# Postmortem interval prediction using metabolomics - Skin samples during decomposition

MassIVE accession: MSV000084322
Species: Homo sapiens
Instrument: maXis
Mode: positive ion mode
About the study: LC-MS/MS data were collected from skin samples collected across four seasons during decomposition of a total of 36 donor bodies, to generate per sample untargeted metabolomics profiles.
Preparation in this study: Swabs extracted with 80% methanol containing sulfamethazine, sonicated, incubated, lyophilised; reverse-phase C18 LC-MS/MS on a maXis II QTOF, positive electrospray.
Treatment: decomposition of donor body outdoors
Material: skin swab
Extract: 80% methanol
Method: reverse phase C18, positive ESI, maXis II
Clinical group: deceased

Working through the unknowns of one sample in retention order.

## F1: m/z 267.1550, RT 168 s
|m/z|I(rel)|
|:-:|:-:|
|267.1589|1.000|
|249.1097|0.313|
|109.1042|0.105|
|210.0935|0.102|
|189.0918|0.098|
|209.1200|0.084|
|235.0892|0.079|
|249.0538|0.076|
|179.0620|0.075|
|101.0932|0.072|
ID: Ion formula probably C13H24NaO4+. Another ion of the same compound would help confirm this.

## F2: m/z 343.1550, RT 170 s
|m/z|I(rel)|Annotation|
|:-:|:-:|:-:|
|163.0743|1.000|C10H11O2+ (*CC(C)OC(=O)c1ccccc1)|
|105.0343|0.142|C7H5O+ benzoyl|
|164.0770|0.138||
|181.0349|0.138||
|164.0237|0.075||
|343.1577|0.071|precursor|
|317.0613|0.068||
|163.0312|0.066||
|327.2059|0.066||
|161.0831|0.063||
ID: [M+H]+ of C20H22O5, probably Di(propylene glycol) dibenzoate, CC(COCC(C)OC(=O)c1ccccc1)OC(=O)c1ccccc1. (p = 0.79).
Structure candidates for C20H22O5 [M+H]+, most likely first: Di(propylene glycol) dibenzoate, CC(COCC(C)OC(=O)c1ccccc1)OC(=O)c1ccccc1 (0.79); something else (0.21)

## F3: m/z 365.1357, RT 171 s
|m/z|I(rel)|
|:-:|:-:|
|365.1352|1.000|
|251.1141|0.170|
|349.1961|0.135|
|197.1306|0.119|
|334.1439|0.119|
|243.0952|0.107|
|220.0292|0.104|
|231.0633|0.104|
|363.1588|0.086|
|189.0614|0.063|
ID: Ion formula probably C20H22NaO5+. Another ion of the same compound would help confirm this.

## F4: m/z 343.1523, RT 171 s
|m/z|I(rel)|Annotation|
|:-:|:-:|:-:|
|163.0739|1.000|C10H11O2+|
|181.0507|0.822|C9H9O4+|
|105.0317|0.408||
|182.0497|0.160||
|193.0851|0.136|C11H13O3+|
|326.0931|0.115||
|145.0578|0.111||
|97.0268|0.101|C5H5O2+|
|199.0610|0.097|C9H11O5+|
|105.0722|0.080||
ID: Tentatively Di(propylene glycol) dibenzoate, CC(COCC(C)OC(=O)c1ccccc1)OC(=O)c1ccccc1 (C20H22O5, [M+H]+). (p = 0.52).
Structure candidates for C20H22O5 [M+H]+, most likely first: Di(propylene glycol) dibenzoate, CC(COCC(C)OC(=O)c1ccccc1)OC(=O)c1ccccc1 (0.52); 2-(2-benzoyloxypropoxy)propyl benzoate, CC(COC(=O)c1ccccc1)OCC(C)OC(=O)c1ccccc1 (0.07); 3-(3-benzoyloxypropoxy)propyl benzoate, O=C(OCCCOCCCOC(=O)c1ccccc1)c1ccccc1 (0.06); something else (0.35)

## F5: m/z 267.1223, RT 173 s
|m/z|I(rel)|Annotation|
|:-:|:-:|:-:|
|249.1132|1.000|C14H17O4+ (loss of H2O)|
|159.0807|0.437|C11H11O+|
|250.1201|0.341||
|216.0797|0.311||
|132.0771|0.266||
|189.0912|0.254|C12H13O2+ (loss of C2H6O3)|
|195.0827|0.228|C14H11O+ (loss of H8O4)|
|175.0771|0.216|C11H11O2+ (loss of C3H8O3)|
|182.1270|0.177||
|176.0522|0.171||
ID: Ion formula probably C14H19O5+. (p = 0.63)

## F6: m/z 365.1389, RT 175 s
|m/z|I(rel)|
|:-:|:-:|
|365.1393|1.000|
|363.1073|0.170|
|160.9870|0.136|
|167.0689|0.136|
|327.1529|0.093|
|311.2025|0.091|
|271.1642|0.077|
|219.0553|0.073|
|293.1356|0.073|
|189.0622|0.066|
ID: Ion formula probably C20H22NaO5+. Another ion of the same compound would help confirm this.

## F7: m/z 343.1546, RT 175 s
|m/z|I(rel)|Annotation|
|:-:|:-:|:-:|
|163.0741|1.000|C10H11O2+|
|181.0493|0.378|C9H9O4+|
|105.0307|0.102||
|185.1151|0.096||
|246.1435|0.094||
|109.0673|0.091||
|323.2784|0.091||
|163.0414|0.078||
|245.1249|0.078||
|315.1308|0.076||
ID: [M+H]+ of C20H22O5; probably Di(propylene glycol) dibenzoate, CC(COCC(C)OC(=O)c1ccccc1)OC(=O)c1ccccc1 or a near isomer. (p = 0.75).
Structure candidates for C20H22O5 [M+H]+, most likely first: Di(propylene glycol) dibenzoate, CC(COCC(C)OC(=O)c1ccccc1)OC(=O)c1ccccc1 (0.43); 2-(2-benzoyloxypropoxy)propyl benzoate, CC(COC(=O)c1ccccc1)OCC(C)OC(=O)c1ccccc1 (0.03); something else (0.54)

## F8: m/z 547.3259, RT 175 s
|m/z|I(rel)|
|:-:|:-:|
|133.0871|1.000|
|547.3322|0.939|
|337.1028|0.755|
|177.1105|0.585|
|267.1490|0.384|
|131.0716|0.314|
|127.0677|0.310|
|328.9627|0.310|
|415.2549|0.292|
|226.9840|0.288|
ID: Ion formula probably C24H51O13+. This scan alone may not settle the call.

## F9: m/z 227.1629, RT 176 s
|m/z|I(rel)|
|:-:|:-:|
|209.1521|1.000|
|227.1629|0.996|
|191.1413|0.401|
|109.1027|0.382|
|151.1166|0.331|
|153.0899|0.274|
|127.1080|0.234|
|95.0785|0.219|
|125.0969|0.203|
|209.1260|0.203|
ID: Ion formula C13H23O3+; adduct and structure open.

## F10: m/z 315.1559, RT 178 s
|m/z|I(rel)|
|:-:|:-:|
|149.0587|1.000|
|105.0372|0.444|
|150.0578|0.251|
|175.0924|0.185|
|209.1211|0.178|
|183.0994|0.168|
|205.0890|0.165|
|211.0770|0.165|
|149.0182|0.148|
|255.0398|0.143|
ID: Ion formula probably C17H24NaO4+. Another ion of the same compound would help confirm this. Much of the strong signal is not assigned to this ion.

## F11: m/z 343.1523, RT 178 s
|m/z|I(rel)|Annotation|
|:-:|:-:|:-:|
|163.0746|1.000|C10H11O2+ (*CC(C)OC(=O)c1ccccc1)|
|181.0514|0.332|C9H9O4+|
|137.0612|0.135|C8H9O2+|
|163.0450|0.132||
|327.0773|0.130||
|325.0965|0.123||
|133.0444|0.099||
|164.0796|0.099||
|177.0870|0.084||
|137.0072|0.081||
ID: [M+H]+ of C20H22O5, probably Di(propylene glycol) dibenzoate, CC(COCC(C)OC(=O)c1ccccc1)OC(=O)c1ccccc1. This scan alone may not settle the call. (p = 0.79).
Structure candidates for C20H22O5 [M+H]+, most likely first: Di(propylene glycol) dibenzoate, CC(COCC(C)OC(=O)c1ccccc1)OC(=O)c1ccccc1 (0.79); 2-(2-benzoyloxypropoxy)propyl benzoate, CC(COC(=O)c1ccccc1)OCC(C)OC(=O)c1ccccc1 (0.03); something else (0.18)

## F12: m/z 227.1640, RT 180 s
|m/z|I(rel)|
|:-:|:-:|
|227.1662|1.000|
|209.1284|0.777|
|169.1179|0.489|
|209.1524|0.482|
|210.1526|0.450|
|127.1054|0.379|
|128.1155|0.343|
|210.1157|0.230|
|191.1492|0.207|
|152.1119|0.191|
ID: Ion formula C13H23O3+; adduct and structure open. This scan alone may not settle the call.

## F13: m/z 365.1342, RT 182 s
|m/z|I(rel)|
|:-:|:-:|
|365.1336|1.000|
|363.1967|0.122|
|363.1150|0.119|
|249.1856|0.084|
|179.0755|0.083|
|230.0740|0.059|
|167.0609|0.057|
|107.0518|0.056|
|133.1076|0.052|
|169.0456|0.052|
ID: Ion formula C20H22NaO5+; adduct and structure open. Another ion of the same compound would help confirm this.

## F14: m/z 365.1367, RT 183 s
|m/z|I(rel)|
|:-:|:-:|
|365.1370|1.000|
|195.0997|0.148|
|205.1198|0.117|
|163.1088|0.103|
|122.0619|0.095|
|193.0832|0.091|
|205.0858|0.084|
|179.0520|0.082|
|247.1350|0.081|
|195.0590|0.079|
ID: Ion formula probably C20H22NaO5+. Another ion of the same compound would help confirm this.

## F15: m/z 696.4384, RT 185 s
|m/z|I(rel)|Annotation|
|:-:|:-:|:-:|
|696.4330|1.000|precursor|
|133.0856|0.198|C6H13O3+ (*CCOCCOCCO)|
|679.4131|0.167|C30H63O16+ (loss of NH3)|
|177.1095|0.105||
|89.0603|0.098|C4H9O2+ (*CCOCCO)|
|680.4164|0.045||
|681.4087|0.037||
|680.3721|0.035||
|87.0349|0.029||
|177.0659|0.027||
ID: [M+NH4]+ of C30H62O16, probably HO-PEG15-OH, OCCOCCOCCOCCOCCOCCOCCOCCOCCOCCOCCOCCOCCOCCOCCO. (p = 0.83).
Structure candidates for C30H62O16 [M+NH4]+, most likely first: HO-PEG15-OH, OCCOCCOCCOCCOCCOCCOCCOCCOCCOCCOCCOCCOCCOCCOCCO (0.83); something else (0.17)

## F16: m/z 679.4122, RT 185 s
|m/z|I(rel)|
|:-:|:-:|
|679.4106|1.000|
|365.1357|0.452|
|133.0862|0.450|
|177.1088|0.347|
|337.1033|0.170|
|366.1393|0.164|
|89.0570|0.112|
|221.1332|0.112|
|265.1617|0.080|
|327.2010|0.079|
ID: Ion formula C30H63O16+; adduct and structure open.

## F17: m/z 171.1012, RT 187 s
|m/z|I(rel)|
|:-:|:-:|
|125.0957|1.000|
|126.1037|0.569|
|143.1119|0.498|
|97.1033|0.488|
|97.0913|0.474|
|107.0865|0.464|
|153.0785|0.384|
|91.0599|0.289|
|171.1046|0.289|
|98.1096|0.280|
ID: C9H15O3+; most likely C9H14O3 as [M+H]+. No structure assigned.

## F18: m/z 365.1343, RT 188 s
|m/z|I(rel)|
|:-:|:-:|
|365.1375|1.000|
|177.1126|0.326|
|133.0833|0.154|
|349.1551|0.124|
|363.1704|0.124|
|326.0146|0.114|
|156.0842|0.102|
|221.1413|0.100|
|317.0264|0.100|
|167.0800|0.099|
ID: Ion formula probably C20H22NaO5+. Another ion of the same compound would help confirm this.

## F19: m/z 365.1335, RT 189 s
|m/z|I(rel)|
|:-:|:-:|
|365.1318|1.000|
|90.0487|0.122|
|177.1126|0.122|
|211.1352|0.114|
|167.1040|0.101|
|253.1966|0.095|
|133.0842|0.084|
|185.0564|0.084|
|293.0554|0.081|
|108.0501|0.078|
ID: Ion formula C20H22NaO5+; adduct and structure open. Another ion of the same compound would help confirm this.

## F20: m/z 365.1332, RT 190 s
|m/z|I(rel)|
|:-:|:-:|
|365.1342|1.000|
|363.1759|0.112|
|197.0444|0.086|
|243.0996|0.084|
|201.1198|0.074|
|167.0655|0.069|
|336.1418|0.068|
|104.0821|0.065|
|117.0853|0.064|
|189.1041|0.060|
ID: Ion formula C20H22NaO5+; adduct and structure open. Another ion of the same compound would help confirm this.

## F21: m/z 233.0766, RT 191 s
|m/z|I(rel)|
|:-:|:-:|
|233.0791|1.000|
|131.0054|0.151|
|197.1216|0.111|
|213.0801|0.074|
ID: Ion formula probably C11H14NaO4+. Another ion of the same compound would help confirm this.

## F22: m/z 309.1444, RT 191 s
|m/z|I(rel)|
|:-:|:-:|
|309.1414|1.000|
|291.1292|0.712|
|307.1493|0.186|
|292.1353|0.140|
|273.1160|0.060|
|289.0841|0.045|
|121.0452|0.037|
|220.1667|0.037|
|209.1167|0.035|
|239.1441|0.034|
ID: Ion formula probably C15H21N2O5+. This scan alone may not settle the call.

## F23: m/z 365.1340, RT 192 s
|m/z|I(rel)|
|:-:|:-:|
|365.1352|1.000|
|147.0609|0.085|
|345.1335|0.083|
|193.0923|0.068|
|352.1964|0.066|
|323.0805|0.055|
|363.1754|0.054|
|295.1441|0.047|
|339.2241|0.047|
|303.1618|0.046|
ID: Ion formula C20H22NaO5+; adduct and structure open. Another ion of the same compound would help confirm this.

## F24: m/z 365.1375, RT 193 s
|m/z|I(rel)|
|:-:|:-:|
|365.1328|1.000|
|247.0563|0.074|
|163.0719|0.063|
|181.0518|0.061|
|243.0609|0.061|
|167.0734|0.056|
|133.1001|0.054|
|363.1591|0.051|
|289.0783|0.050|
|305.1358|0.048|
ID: Ion formula probably C20H22NaO5+. Another ion of the same compound would help confirm this.

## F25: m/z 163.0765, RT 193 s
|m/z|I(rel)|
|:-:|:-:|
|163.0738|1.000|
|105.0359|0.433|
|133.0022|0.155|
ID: Ion formula C10H11O2+; adduct and structure open. This scan alone may not settle the call.

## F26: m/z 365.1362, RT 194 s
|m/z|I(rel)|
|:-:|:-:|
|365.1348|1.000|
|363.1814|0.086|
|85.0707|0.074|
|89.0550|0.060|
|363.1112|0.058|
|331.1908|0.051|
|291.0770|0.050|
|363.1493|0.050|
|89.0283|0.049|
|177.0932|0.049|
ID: Ion formula C20H22NaO5+; adduct and structure open. Another ion of the same compound would help confirm this.

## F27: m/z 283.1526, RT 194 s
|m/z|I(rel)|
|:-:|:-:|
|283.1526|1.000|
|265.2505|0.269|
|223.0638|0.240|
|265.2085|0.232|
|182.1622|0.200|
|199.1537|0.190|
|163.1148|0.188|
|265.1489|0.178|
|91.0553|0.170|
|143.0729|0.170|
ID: Ion formula probably C15H23O5+. This scan alone may not settle the call. Much of the strong signal is not assigned to this ion.

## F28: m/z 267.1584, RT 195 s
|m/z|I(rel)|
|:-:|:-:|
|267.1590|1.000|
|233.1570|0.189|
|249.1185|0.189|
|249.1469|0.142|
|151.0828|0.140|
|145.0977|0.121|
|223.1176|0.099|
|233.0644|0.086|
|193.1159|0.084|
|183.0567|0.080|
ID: Ion formula probably C15H23O4+. This scan alone may not settle the call.

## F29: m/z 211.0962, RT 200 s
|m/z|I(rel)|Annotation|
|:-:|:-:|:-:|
|149.0597|1.000|C9H9O2+ (*CCOC(=O)c1ccccc1)|
|105.0345|0.427|C7H5O+ benzoyl|
|150.0639|0.131||
|211.0943|0.077|precursor|
|123.0451|0.033||
|106.0393|0.024||
|149.0128|0.021||
ID: [M+H]+ of C11H14O4, probably 2-(2-Hydroxyethoxy)ethyl benzoate, O=C(OCCOCCO)c1ccccc1. (p = 0.76).
Structure candidates for C11H14O4 [M+H]+, most likely first: 2-(2-Hydroxyethoxy)ethyl benzoate, O=C(OCCOCCO)c1ccccc1 (0.76); something else (0.24)

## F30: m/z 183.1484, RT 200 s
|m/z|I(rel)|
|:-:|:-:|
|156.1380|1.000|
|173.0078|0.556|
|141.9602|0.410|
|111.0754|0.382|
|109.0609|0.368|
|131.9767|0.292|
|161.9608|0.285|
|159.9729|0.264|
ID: Ion formula C10H19N2O+; adduct and structure open. This scan alone may not settle the call.

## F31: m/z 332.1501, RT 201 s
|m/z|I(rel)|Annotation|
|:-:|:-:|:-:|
|149.0606|1.000|C9H9O2+|
|297.1755|0.227||
|150.0426|0.214||
|169.1219|0.149|C10H17O2+|
|107.0508|0.144|C7H7O+|
|165.1270|0.139|C11H17O+|
|297.0744|0.131||
|283.1544|0.118||
|253.1950|0.116||
|185.0363|0.108||
ID: Ion formula C18H22NO5+; adduct and structure open. This scan alone may not settle the call. (p = 0.92)

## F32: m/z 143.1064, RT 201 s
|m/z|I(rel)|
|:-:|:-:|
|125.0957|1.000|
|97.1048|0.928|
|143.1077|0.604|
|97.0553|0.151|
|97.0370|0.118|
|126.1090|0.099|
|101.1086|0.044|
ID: C8H15O2+; most likely C8H14O2 as [M+H]+. No structure assigned.

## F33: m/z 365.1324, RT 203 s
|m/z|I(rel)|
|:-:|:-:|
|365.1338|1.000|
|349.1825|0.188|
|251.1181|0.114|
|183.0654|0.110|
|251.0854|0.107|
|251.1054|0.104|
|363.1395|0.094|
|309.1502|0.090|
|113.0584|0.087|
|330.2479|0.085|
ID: Ion formula probably C20H22NaO5+. Another ion of the same compound would help confirm this.

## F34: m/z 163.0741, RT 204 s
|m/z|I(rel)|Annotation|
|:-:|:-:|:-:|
|163.0745|1.000|precursor|
|105.0020|0.278||
|105.0349|0.264|C7H5O+ (loss of C3H6O)|
|91.0551|0.165|C7H7+ (loss of C3H4O2)|
|137.0057|0.122||
ID: Ion formula probably C10H11O2+. (p = 0.62).
Structure candidates for C10H10O2 [M+H]+, most likely first: Benzoylacetone, CC(=O)CC(=O)c1ccccc1 (0.30); Allyl benzoate, C=CCOC(=O)c1ccccc1 (0.11); something else (0.59)
